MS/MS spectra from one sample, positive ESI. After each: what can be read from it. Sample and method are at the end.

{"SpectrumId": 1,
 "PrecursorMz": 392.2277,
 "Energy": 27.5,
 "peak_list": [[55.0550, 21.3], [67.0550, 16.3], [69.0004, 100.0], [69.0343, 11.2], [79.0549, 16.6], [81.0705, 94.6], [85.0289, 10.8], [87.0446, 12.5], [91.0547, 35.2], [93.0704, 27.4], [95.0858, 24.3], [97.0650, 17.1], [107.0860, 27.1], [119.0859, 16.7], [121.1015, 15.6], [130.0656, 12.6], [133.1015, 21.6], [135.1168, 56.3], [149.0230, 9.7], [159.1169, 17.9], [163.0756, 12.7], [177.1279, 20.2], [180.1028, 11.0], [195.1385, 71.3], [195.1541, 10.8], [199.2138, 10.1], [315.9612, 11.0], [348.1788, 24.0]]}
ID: Ion C18H34NO8+, likely [M+NH4]+ of C18H30O8; structure open.
Assigned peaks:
195.1385 C12H19O2+
180.1028 C10H14NO2+
177.1279 C12H17O+
163.0756 C10H11O2+
159.1169 C12H15+
149.0230 C8H5O3+
135.1168 C10H15+
133.1015 C10H13+
121.1015 C9H13+
119.0859 C9H11+
107.0860 C8H11+
97.0650 C6H9O+
95.0858 C7H11+
93.0704 C7H9+
91.0547 C7H7+
87.0446 C4H7O2+
85.0289 C4H5O2+
81.0705 C6H9+
79.0549 C6H7+
69.0343 C4H5O+
67.0550 C5H7+
55.0550 C4H7+

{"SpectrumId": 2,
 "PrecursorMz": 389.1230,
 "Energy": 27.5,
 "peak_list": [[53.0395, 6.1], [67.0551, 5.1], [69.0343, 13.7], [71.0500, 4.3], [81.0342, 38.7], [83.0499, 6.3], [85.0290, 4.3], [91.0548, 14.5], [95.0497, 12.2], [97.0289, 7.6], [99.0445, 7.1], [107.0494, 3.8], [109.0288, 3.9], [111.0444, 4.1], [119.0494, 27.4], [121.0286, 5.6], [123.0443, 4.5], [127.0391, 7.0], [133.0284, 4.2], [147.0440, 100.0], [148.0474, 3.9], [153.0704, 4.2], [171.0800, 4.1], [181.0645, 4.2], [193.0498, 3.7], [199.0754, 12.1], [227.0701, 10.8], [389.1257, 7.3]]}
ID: Tentative composition C20H21O8+.
Assigned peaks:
389.1257 C20H21O8+ (precursor)
227.0701 C14H11O3+
199.0754 C13H11O2+
181.0645 C13H9O+
171.0800 C12H11O+
153.0704 C12H9+
147.0440 C9H7O2+
133.0284 C8H5O2+
127.0391 C6H7O3+
123.0443 C7H7O2+
121.0286 C7H5O2+
119.0494 C8H7O+
111.0444 C6H7O2+
99.0445 C5H7O2+
97.0289 C5H5O2+
95.0497 C6H7O+
91.0548 C7H7+
85.0290 C4H5O2+
83.0499 C5H7O+
81.0342 C5H5O+
71.0500 C4H7O+
69.0343 C4H5O+
67.0551 C5H7+
53.0395 C4H5+

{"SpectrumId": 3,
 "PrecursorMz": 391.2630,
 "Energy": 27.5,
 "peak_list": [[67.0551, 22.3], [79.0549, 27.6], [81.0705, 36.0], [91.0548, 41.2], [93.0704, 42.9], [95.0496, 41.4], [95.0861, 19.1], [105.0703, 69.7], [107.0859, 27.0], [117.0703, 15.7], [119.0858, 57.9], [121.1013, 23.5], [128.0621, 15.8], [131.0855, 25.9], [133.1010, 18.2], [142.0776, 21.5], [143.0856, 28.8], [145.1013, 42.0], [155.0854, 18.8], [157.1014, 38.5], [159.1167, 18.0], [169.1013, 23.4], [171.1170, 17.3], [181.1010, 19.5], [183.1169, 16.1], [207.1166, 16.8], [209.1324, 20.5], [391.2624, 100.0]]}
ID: Candidate ion formulas, none certain: C27H35O2+, score 0.83; C19H39N2O4S+, score 0.17. If C27H35O2+: fragment formulas: 209.1324 C16H17+, 207.1166 C16H15+, 183.1169 C14H15+, 181.1010 C14H13+, 171.1170 C13H15+, 169.1013 C13H13+, 159.1167 C12H15+, 157.1014 C12H13+, 155.0854 C12H11+, 145.1013 C11H13+, 143.0856 C11H11+, 133.1010 C10H13+, 131.0855 C10H11+, 121.1013 C9H13+, 119.0858 C9H11+, 117.0703 C9H9+, 107.0859 C8H11+, 105.0703 C8H9+, 95.0861 C7H11+, 95.0496 C6H7O+, 93.0704 C7H9+, 91.0548 C7H7+, 81.0705 C6H9+, 79.0549 C6H7+, 67.0551 C5H7+. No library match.

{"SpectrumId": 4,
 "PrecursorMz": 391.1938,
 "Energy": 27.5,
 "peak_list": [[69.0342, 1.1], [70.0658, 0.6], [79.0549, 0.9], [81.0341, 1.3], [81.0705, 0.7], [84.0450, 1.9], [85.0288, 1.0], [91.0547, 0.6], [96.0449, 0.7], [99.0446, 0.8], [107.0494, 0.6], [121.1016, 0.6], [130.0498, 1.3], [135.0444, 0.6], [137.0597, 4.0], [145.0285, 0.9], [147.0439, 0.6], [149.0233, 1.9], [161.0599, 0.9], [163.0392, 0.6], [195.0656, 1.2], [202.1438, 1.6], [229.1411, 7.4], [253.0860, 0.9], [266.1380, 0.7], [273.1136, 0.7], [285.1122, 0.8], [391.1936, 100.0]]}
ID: Mass differences fit C6H10O5 to 229.1411. By mass alone: 149.0233 C8H5O3+, 130.0498 C5H8NO3+, 121.1016 C9H13+, 107.0494 C7H7O+, 99.0446 C5H7O2+, 96.0449 C5H6NO+, 91.0547 C7H7+, 85.0288 C4H5O2+, 84.0450 C4H6NO+, 81.0705 C6H9+, 81.0341 C5H5O+, 79.0549 C6H7+, 70.0658 C4H8N+, 69.0342 C4H5O+. Commonly read as 149.0233 (phthalate), 84.0450 (glutamate or glutamine fragment), though other structures fit. No formula scored well. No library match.

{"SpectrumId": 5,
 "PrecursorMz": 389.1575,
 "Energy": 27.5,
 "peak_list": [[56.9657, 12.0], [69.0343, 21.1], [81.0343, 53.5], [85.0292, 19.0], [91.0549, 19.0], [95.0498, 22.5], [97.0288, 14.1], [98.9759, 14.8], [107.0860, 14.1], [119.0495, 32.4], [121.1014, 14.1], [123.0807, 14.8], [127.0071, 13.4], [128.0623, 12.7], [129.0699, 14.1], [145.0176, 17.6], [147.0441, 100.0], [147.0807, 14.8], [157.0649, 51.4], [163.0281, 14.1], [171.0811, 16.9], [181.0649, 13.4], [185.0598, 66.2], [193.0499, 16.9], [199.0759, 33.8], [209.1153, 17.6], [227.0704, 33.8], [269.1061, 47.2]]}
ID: By mass alone: 129.0699 C10H9+, 123.0807 C8H11O+, 121.1014 C9H13+, 107.0860 C8H11+, 97.0288 C5H5O2+, 95.0498 C6H7O+, 91.0549 C7H7+, 85.0292 C4H5O2+, 81.0343 C5H5O+. Commonly read as 91.0549 (benzyl or tropylium), though other structures fit. No formula scored well. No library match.

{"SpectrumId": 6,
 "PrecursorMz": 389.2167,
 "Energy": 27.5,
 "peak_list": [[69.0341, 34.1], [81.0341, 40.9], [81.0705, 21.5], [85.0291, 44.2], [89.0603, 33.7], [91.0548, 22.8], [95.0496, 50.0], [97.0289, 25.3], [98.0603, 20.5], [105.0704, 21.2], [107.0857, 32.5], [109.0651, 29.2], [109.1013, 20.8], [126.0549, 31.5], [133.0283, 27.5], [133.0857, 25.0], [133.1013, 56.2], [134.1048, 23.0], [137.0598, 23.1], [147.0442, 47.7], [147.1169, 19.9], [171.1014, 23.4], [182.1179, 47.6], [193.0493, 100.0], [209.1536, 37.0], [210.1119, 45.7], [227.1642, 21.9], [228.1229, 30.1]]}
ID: Tentative composition C19H33O8+.
Candidates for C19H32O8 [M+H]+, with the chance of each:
0.16 5a,6a-Epoxy-7E-megastigmene-3a,9e-diol 3-glucoside, CC(O)C=CC12OC1(C)CC(OC1OC(CO)C(O)C(O)C1O)CC2(C)C
0.84 something else
Assigned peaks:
227.1642 C13H23O3+
209.1536 C13H21O2+
193.0493 C10H9O4+
171.1014 C9H15O3+
147.1169 C11H15+
147.0442 C9H7O2+
137.0598 C8H9O2+
133.1013 C10H13+
133.0857 C6H13O3+
133.0283 C8H5O2+
109.1013 C8H13+
109.0651 C7H9O+
107.0857 C8H11+
105.0704 C8H9+
97.0289 C5H5O2+
95.0496 C6H7O+
91.0548 C7H7+
89.0603 C4H9O2+
85.0291 C4H5O2+
81.0705 C6H9+
81.0341 C5H5O+
69.0341 C4H5O+

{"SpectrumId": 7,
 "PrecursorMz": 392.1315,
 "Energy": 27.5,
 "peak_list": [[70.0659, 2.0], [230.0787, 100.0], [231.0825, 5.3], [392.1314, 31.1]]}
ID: Tentative composition C17H23NNaO8+.
Assigned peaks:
392.1314 C17H23NNaO8+ (precursor)
230.0787 C11H13NNaO3+

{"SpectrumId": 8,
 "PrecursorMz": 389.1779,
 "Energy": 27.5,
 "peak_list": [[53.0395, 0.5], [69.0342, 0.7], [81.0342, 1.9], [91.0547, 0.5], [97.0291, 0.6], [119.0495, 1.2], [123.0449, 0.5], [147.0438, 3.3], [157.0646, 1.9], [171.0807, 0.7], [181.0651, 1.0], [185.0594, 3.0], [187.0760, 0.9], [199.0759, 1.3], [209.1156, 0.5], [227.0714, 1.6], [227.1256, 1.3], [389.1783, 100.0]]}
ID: Mass differences fit C6H10O5 to 227.1256, C6H12O6 to 209.1156. By mass alone: 123.0449 C7H7O2+, 97.0291 C5H5O2+, 91.0547 C7H7+, 81.0342 C5H5O+, 69.0342 C4H5O+. Commonly read as 91.0547 (benzyl or tropylium), though other structures fit. No formula scored well. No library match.

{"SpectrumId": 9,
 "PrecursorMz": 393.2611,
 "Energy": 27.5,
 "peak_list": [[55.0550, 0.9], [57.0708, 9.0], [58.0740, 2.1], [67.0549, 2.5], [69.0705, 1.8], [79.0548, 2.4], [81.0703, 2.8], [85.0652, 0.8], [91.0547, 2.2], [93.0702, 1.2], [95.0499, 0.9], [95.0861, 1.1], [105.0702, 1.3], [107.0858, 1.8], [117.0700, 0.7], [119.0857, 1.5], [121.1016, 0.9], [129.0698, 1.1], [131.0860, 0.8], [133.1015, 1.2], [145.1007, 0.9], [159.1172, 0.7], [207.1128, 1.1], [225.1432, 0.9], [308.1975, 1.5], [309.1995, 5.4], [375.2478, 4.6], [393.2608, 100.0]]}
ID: By mass alone: 159.1172 C12H15+, 133.1015 C10H13+, 131.0860 C10H11+, 129.0698 C10H9+, 121.1016 C9H13+, 119.0857 C9H11+, 117.0700 C9H9+, 107.0858 C8H11+, 105.0702 C8H9+, 95.0861 C7H11+, 95.0499 C6H7O+, 93.0702 C7H9+, 91.0547 C7H7+, 85.0652 C5H9O+, 81.0703 C6H9+, 79.0548 C6H7+, 69.0705 C5H9+, 67.0549 C5H7+. Commonly read as 91.0547 (benzyl or tropylium), though other structures fit. No formula scored well. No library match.

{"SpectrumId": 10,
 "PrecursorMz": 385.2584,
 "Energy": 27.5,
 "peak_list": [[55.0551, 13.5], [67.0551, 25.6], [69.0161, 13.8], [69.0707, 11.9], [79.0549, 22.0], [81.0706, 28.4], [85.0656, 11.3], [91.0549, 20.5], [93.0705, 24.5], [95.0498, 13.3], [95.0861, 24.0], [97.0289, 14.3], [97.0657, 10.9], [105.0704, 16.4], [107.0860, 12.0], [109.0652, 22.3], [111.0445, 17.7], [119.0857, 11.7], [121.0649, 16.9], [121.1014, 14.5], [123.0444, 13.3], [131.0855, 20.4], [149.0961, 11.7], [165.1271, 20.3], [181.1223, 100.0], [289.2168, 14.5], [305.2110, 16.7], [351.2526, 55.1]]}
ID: Ion C21H37O6+, likely [M+H]+ of C21H36O6; structure open.
Assigned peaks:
305.2110 C19H29O3+ (C2H8O3 lost)
289.2168 C19H29O2+ (C2H8O4 lost)
181.1223 C11H17O2+
165.1271 C11H17O+
149.0961 C10H13O+
131.0855 C10H11+
123.0444 C7H7O2+
121.1014 C9H13+
121.0649 C8H9O+
119.0857 C9H11+
111.0445 C6H7O2+
109.0652 C7H9O+
107.0860 C8H11+
105.0704 C8H9+
97.0657 C6H9O+
97.0289 C5H5O2+
95.0861 C7H11+
95.0498 C6H7O+
93.0705 C7H9+
91.0549 C7H7+
85.0656 C5H9O+
81.0706 C6H9+
79.0549 C6H7+
69.0707 C5H9+
67.0551 C5H7+
55.0551 C4H7+

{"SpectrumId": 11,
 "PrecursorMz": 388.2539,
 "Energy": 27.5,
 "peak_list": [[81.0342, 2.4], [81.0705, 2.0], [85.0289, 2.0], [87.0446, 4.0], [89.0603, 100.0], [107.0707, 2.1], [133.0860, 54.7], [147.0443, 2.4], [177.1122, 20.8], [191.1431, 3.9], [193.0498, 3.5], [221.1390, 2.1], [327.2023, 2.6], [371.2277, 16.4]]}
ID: [M+NH4]+ of C16H34O9, probably Octaethylene glycol, OCCOCCOCCOCCOCCOCCOCCOCCO.
Candidates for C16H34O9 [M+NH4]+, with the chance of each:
0.88 Octaethylene glycol, OCCOCCOCCOCCOCCOCCOCCOCCO
0.12 something else
Assigned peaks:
371.2277 C16H35O9+ (NH3 lost)
177.1122 C8H17O4+ from *CCOCCOCCOCCO
133.0860 C6H13O3+ from *CCOCCOCCO
89.0603 C4H9O2+ from *CCOCCO
87.0446 C4H7O2+

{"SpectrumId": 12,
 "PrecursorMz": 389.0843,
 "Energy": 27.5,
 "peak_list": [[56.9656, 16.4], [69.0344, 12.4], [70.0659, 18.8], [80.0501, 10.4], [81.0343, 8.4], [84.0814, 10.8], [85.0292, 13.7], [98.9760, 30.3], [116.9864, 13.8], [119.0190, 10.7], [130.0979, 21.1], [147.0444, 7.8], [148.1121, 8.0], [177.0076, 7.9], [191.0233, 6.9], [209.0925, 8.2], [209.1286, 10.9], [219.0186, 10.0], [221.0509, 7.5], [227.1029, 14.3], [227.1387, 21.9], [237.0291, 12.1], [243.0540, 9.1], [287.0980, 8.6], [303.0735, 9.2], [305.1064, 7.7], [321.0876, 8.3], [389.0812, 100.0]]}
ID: By mass alone: 148.1121 C10H14N+, 130.0979 C5H12N3O+, 85.0292 C4H5O2+, 84.0814 C5H10N+, 80.0501 C5H6N+. Commonly read as 84.0814 (lysine or pipecolate immonium), though other structures fit. No formula scored well. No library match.

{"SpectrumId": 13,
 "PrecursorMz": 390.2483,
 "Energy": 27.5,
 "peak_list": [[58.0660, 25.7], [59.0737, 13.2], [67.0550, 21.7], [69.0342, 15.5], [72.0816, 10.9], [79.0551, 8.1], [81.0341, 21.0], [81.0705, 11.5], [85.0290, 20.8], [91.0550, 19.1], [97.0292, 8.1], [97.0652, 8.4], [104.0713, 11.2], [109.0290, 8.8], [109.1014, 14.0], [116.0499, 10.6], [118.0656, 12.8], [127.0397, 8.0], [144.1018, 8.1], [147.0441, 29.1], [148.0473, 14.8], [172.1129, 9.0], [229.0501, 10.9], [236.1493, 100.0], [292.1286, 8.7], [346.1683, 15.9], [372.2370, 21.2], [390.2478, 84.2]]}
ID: Tentative composition C19H36NO7+.
Assigned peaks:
390.2478 C19H36NO7+ (precursor)
236.1493 C10H22NO5+
172.1129 C12H14N+
147.0441 C9H7O2+
144.1018 C7H14NO2+
127.0397 C6H7O3+
118.0656 C8H8N+
116.0499 C8H6N+
109.1014 C8H13+
109.0290 C6H5O2+
104.0713 C4H10NO2+
97.0652 C6H9O+
97.0292 C5H5O2+
91.0550 C7H7+
85.0290 C4H5O2+
81.0705 C6H9+
81.0341 C5H5O+
79.0551 C6H7+
72.0816 C4H10N+
69.0342 C4H5O+
67.0550 C5H7+
58.0660 C3H8N+

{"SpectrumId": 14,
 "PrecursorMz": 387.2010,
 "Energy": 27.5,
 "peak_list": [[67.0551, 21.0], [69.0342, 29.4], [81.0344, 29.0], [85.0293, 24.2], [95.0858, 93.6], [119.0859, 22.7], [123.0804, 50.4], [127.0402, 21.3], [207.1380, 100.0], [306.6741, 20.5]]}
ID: Tentative composition C19H31O8+.
Candidates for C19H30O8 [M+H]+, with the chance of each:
0.20 CC(=O)C=CC1=C(C)C(OC2OC(CO)C(O)C(O)C2O)C(O)CC1(C)C
0.05 CC1=C(O)C(=O)CC(C)(C)C1C=CC(C)OC1OC(CO)C(O)C(O)C1O
0.75 something else
Assigned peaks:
207.1380 C13H19O2+
127.0402 C6H7O3+
123.0804 C8H11O+
119.0859 C9H11+
95.0858 C7H11+
85.0293 C4H5O2+
81.0344 C5H5O+
69.0342 C4H5O+
67.0551 C5H7+

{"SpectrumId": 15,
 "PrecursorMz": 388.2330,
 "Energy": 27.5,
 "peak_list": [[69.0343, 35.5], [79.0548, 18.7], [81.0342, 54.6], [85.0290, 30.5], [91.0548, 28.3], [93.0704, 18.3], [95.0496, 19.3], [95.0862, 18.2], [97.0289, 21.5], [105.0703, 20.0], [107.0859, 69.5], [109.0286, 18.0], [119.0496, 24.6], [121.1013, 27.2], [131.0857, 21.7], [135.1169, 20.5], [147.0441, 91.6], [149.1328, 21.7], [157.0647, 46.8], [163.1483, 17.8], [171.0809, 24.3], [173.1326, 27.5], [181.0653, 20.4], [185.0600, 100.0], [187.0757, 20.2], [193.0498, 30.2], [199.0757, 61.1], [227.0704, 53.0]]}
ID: Tentative composition C19H34NO7+.
Candidates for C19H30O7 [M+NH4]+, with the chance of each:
0.05 5-Megastigmen-7-yne-3,9-diol 3-glucoside, CC1=C(C#CC(C)O)C(C)(C)CC(OC2OC(CO)C(O)C(O)C2O)C1
0.05 CC(=O)C=CC1C(C)=CC(OC2OC(CO)C(O)C(O)C2O)CC1(C)C
0.90 something else
Assigned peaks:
199.0757 C13H11O2+
193.0498 C10H9O4+
187.0757 C12H11O2+
185.0600 C12H9O2+
181.0653 C13H9O+
173.1326 C13H17+
171.0809 C12H11O+
163.1483 C12H19+
157.0647 C11H9O+
149.1328 C11H17+
147.0441 C9H7O2+
135.1169 C10H15+
131.0857 C10H11+
121.1013 C9H13+
119.0496 C8H7O+
109.0286 C6H5O2+
107.0859 C8H11+
105.0703 C8H9+
97.0289 C5H5O2+
95.0862 C7H11+
95.0496 C6H7O+
93.0704 C7H9+
91.0548 C7H7+
85.0290 C4H5O2+
81.0342 C5H5O+
79.0548 C6H7+
69.0343 C4H5O+

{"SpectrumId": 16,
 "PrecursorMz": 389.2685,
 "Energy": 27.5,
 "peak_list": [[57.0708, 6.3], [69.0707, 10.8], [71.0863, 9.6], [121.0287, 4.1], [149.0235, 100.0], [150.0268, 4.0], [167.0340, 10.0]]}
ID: Ion C24H37O4+, likely [M+H]+ of C24H36O4; structure open.
Candidates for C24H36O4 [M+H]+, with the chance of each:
0.14 2-O-(2-cyclohexylethyl) 1-O-octyl benzene-1,2-dicarboxylate, CCCCCCCCOC(=O)c1ccccc1C(=O)OCCC1CCCCC1
0.14 CCCCC(CC)COC(=O)c1ccccc1C(=O)OCCC1CCCCC1
0.05 2-O-(2-ethylcyclohexyl) 1-O-octyl benzene-1,2-dicarboxylate, CCCCCCCCOC(=O)c1ccccc1C(=O)OC1CCCCC1CC
0.67 something else
Assigned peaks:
167.0340 C8H7O4+
149.0235 C8H5O3+
121.0287 C7H5O2+
71.0863 C5H11+
69.0707 C5H9+
57.0708 C4H9+

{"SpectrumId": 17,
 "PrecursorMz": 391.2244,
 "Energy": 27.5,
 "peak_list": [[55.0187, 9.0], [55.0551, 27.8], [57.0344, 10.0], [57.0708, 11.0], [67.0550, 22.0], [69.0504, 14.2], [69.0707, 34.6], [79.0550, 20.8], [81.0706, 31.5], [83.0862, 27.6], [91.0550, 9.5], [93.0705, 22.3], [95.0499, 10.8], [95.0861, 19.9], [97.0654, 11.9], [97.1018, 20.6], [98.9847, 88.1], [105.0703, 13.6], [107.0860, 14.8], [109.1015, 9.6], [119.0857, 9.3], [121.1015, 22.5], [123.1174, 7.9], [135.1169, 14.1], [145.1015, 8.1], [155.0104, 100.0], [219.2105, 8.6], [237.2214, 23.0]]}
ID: Tentative composition C19H36O6P+.
Assigned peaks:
237.2214 C16H29O+
219.2105 C16H27+
155.0104 C3H8O5P+
145.1015 C11H13+
135.1169 C10H15+
123.1174 C9H15+
121.1015 C9H13+
119.0857 C9H11+
109.1015 C8H13+
107.0860 C8H11+
105.0703 C8H9+
98.9847 H4O4P+
97.1018 C7H13+
97.0654 C6H9O+
95.0861 C7H11+
95.0499 C6H7O+
93.0705 C7H9+
91.0550 C7H7+
83.0862 C6H11+
81.0706 C6H9+
79.0550 C6H7+
69.0707 C5H9+
67.0550 C5H7+
57.0708 C4H9+
57.0344 C3H5O+
55.0551 C4H7+
55.0187 C3H3O+

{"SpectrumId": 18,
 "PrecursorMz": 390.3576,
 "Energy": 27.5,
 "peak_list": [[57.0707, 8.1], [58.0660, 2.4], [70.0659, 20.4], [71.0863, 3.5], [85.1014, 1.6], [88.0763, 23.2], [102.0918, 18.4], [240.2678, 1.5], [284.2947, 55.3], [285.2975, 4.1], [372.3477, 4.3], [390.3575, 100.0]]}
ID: Ion C22H48NO4+, likely [M+H]+ of C22H47NO4; structure open.
Candidates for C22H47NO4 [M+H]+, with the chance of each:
0.13 CCCCCCCCCCCCCCN(CCO)CCOCCOCCO (in silico)
0.87 something else
Assigned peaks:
390.3575 C22H48NO4+ (precursor)
372.3477 C22H46NO3+ (H2O lost)
284.2947 C18H38NO+
102.0918 C5H12NO+
88.0763 C4H10NO+
71.0863 C5H11+
70.0659 C4H8N+
58.0660 C3H8N+
57.0707 C4H9+

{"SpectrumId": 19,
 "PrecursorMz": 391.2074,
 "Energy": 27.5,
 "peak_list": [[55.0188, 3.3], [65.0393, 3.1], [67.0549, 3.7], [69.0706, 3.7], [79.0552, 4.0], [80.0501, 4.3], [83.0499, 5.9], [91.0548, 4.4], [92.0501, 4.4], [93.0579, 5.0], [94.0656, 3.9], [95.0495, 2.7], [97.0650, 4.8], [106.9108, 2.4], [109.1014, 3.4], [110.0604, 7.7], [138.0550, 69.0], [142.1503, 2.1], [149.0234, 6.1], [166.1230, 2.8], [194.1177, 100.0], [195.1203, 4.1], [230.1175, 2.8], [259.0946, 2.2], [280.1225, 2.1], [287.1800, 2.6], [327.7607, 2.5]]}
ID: By mass alone: 138.0550 C7H8NO2+, 110.0604 C6H8NO+, 83.0499 C5H7O+. No formula scored well. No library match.

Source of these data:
Study organism: Lygodium japonicum
MS platform: Q Exactive
Title: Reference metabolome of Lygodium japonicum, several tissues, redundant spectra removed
